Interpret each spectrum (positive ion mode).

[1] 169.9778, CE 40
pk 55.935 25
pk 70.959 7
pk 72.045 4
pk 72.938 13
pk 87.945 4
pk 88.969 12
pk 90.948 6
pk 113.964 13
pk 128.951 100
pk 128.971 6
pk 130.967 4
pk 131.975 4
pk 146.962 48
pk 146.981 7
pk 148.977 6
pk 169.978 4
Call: Reads as inorganic or metal-containing ion. Elutes at 764 s.

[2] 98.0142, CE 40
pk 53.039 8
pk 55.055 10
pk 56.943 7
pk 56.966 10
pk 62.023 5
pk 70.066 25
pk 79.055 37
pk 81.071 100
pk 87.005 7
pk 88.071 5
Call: Unassigned. The spectrum may be mixed. Elutes at 765 s.

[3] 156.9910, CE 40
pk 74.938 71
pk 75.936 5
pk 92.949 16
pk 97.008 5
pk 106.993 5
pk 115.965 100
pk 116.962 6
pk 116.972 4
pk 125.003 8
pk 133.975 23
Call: Reads as inorganic or metal-containing ion. Elutes at 762 s.

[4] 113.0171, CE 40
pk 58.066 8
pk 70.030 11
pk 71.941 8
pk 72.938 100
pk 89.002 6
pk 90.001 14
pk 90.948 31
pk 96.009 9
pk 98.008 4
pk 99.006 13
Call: Unknown. The spectrum may be mixed. Elutes at 763 s.

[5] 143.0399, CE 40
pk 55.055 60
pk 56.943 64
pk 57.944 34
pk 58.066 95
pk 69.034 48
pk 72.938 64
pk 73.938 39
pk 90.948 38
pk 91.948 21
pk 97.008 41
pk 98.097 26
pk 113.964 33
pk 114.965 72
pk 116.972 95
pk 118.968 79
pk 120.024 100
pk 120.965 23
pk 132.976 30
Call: By mass alone: 69.034 C4H5O+, 55.055 C4H7+. The spectrum may be mixed. Elutes at 766 s.

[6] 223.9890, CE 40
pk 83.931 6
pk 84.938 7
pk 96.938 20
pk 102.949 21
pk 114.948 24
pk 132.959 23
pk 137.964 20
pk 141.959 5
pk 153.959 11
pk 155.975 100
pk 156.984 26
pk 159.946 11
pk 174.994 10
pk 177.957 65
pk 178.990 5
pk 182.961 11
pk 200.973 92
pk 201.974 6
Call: Reads as inorganic or metal-containing ion. Elutes at 763 s.

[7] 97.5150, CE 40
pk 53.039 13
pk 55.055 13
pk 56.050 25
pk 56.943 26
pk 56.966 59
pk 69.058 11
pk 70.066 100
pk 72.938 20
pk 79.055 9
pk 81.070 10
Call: No annotation. The spectrum may be mixed. Elutes at 763 s.

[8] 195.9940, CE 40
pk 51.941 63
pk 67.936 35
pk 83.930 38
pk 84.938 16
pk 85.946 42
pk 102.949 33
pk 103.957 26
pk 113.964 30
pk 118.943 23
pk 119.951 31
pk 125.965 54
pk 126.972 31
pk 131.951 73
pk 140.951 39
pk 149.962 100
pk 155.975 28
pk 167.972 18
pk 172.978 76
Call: Reads as inorganic or metal-containing ion. Elutes at 764 s.

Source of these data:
Organism or sample type: Mus musculus
Mass spectrometer: ABI Sciex 5600 TripleTOF
Treatment: ovariectomy plus saline injection
Material: Feces
This injection: sample source: feces; chromatography: Reversed phase; ACQUITY UPLC BEH C18 (100 x 2.1mm,1.7um)
Data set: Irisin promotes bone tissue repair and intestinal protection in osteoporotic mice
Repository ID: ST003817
